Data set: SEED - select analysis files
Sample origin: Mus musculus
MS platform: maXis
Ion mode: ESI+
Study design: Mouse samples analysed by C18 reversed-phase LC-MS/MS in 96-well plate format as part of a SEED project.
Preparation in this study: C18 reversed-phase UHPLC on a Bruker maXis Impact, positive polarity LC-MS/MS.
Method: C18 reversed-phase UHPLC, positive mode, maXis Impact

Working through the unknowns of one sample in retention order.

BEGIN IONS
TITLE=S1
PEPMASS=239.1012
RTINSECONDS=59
162.0545 100 C9H8NO2+ (loss of C2H7NO2)
136.0742 22
134.0588 14 C8H8NO+
164.0361 9
123.0454 8
144.0426 7
196.0914 7
86.0990 6
146.0591 6 C9H8NO+ (loss of C2H7NO3)
119.0475 6
84.0809 6 C5H10N+
135.0509 5
140.0310 5
95.0599 5 C5H7N2+
116.0514 5
END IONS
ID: Tentatively Gly-Tyr, NCC(=O)NC(Cc1ccc(O)cc1)C(=O)O or a related isomer (C11H14N2O4, [M+H]+). A better scan would help confirm this.

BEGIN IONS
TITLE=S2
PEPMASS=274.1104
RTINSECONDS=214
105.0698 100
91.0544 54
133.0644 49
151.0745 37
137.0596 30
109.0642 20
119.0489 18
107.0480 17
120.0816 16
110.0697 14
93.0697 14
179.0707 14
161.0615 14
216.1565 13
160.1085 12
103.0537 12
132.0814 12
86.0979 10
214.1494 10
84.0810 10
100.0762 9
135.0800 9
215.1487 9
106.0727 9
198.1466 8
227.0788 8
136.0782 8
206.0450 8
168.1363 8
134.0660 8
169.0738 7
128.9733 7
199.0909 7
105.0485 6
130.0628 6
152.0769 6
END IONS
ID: Ranked ion formulas (unconfirmed): C12H20NO4S+, score 0.77. If right, neutral C12H19NO4S, [M+H]+. Assuming C12H20NO4S+: peaks explained: 179.0707 C10H11O3+, 151.0745 C9H11O2+, 137.0596 C8H9O2+, 136.0782 C5H14NOS+, 135.0800 C9H11O+, 133.0644 C9H9O+, 132.0814 C9H10N+, 119.0489 C8H7O+, 109.0642 C7H9O+, 107.0480 C7H7O+, 105.0698 C8H9+, 103.0537 C8H7+, 100.0762 C5H10NO+, 93.0697 C7H9+, 91.0544 C7H7+, 84.0810 C5H10N+.

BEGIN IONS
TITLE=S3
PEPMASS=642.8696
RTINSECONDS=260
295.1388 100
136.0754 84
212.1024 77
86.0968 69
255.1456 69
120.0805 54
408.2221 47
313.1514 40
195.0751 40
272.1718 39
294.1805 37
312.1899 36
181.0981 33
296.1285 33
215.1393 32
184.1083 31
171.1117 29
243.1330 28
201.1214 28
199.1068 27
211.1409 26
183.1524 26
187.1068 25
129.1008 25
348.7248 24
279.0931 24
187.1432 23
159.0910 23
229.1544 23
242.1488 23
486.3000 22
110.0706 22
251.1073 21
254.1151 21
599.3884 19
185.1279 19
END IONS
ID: Small ions: 159.0910 C10H11N2+, 136.0754 C8H10NO+, 120.0805 C8H10N+, 110.0706 C5H8N3+, 86.0968 C5H12N+. Commonly read as 159.0910 (tryptophan immonium), 136.0754 (tyrosine immonium), 120.0805 (phenylalanine immonium), though other structures fit.
